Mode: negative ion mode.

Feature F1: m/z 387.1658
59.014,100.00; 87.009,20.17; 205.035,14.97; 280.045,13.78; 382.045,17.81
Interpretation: Ion formula probably C18H27O9-. Estimated probability 0.85. The spectrum may be mixed. Elutes at 8.8 min. Energy setting: 30.
Peaks:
  205.035 C7H9O7- (C11H18O2 lost)
  87.009 C3H3O3-
  59.014 C2H3O2-

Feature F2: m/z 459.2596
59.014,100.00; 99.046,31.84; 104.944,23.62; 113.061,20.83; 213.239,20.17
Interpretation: Ion formula probably C23H39O9-. Estimated probability 0.72. The spectrum may be mixed. Elutes at 8.8 min. Energy setting: 30.
Peaks:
  113.061 C6H9O2-
  99.046 C5H7O2-
  59.014 C2H3O2-

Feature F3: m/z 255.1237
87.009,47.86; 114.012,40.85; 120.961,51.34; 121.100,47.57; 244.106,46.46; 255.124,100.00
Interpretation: Ion formula C13H19O5-; adduct and structure open. This scan alone may not settle the call. The spectrum may be mixed. Elutes at 8.8 min. Energy setting: 30.

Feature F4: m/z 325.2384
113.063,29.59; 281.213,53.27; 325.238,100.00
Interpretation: Ion formula probably C19H33O4-. This scan alone may not settle the call. Estimated probability 0.88. The spectrum may be mixed. Elutes at 8.8 min. Energy setting: 30.
Peaks:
  325.238 C19H33O4- precursor
  281.213 C17H29O3- (C2H4O lost)

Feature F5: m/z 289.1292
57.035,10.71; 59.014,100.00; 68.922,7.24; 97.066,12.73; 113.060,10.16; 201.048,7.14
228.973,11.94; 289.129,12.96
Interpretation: Ion formula probably C13H21O7-. Estimated probability 0.80. The spectrum may be mixed. Elutes at 8.8 min. Energy setting: 30.
Peaks:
  289.129 C13H21O7- precursor
  113.060 C6H9O2- (C7H12O5 lost)
  97.066 C6H9O- (C7H12O6 lost)
  59.014 C2H3O2-
  57.035 C3H5O-

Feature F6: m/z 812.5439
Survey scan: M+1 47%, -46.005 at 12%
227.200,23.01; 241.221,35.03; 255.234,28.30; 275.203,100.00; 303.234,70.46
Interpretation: Ion formula C44H79NO10P-; adduct and structure open. Elutes at 8.8 min. Energy setting: 30.

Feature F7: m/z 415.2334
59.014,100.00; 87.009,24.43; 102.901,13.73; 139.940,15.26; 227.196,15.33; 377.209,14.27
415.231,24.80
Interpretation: Ion formula probably C21H35O8-. Estimated probability 0.70. The spectrum may be mixed. Elutes at 8.8 min. Energy setting: 30.
Peaks:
  415.231 C21H35O8- precursor
  87.009 C3H3O3-
  59.014 C2H3O2-

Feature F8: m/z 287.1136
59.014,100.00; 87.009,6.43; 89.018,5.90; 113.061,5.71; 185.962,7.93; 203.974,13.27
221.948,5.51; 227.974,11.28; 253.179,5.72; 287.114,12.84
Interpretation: Ion formula probably C13H19O7-. Estimated probability 0.56. The spectrum may be mixed. Elutes at 8.8 min. Energy setting: 30.
Peaks:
  287.114 C13H19O7- precursor
  113.061 C6H9O2- (C7H10O5 lost)
  87.009 C3H3O3-
  59.014 C2H3O2-

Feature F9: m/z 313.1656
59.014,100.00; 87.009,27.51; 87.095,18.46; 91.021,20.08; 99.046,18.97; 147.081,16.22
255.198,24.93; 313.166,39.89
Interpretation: Ion formula probably C16H25O6-. This scan alone may not settle the call. Estimated probability 0.85. The spectrum may be mixed. Elutes at 8.8 min. Energy setting: 30.
Peaks:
  313.166 C16H25O6- precursor
  147.081 C10H11O- (C6H14O5 lost)
  99.046 C5H7O2-
  87.009 C3H3O3-
  59.014 C2H3O2-

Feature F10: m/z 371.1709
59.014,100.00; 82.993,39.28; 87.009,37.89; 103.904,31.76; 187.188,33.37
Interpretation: Ion formula probably C18H27O8-. Estimated probability 0.54. The spectrum may be mixed. Elutes at 8.8 min. Energy setting: 30.
Peaks:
  87.009 C3H3O3-
  59.014 C2H3O2-

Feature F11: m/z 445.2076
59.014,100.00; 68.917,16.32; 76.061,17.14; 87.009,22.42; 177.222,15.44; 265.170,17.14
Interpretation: Ion formula probably C21H33O10-. This scan alone may not settle the call. Estimated probability 0.85. The spectrum may be mixed. Elutes at 8.8 min. Energy setting: 30.
Peaks:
  87.009 C3H3O3-
  59.014 C2H3O2-

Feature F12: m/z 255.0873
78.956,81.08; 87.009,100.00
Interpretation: Ion formula C12H15O6-; adduct and structure open. This scan alone may not settle the call. Estimated probability 0.95. The spectrum may be mixed. Elutes at 8.8 min. Energy setting: 30.
Peaks:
  87.009 C3H3O3- (C9H12O3 lost)

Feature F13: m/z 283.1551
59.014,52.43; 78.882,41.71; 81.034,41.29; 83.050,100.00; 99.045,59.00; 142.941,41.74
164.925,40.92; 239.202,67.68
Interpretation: Ion formula probably C15H23O5-. Estimated probability 0.90. The spectrum may be mixed. Elutes at 8.8 min. Energy setting: 30.
Peaks:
  99.045 C5H7O2- (C10H16O3 lost)
  83.050 C5H7O-
  81.034 C5H5O-
  59.014 C2H3O2-

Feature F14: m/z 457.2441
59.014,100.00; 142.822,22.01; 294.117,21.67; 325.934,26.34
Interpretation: Ion formula probably C23H37O9-. Another ion of the same compound would help confirm this. Estimated probability 0.66. The spectrum may be mixed. Elutes at 8.8 min. Energy setting: 30.
Peaks:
  59.014 C2H3O2-

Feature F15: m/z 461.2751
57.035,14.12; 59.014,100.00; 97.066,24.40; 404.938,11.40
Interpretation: Ion formula probably C23H41O9-. Another ion of the same compound would help confirm this. Estimated probability 0.81. The spectrum may be mixed. Elutes at 8.8 min. Energy setting: 30.
Peaks:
  97.066 C6H9O-
  59.014 C2H3O2-
  57.035 C3H5O-

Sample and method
Source: Caenorhabditis elegans
Mass spectrometer: Thermo Orbitrap ID-X Tribrid
Preparation in this study: ~5,000 day 1 adult worms, Folch extraction with LipidSplash standards; reversed phase C18 UHPLC (Accucore), Orbitrap ID-X, positive and negative ESI, data-dependent MS2.
Sample metadata: time: day 1 adult; medium: NGM plates with OP50, 51 mM NaCl; method: negative mode lipidomics, C18; genotype: wild type; material: whole worms (day 1 adults)
Data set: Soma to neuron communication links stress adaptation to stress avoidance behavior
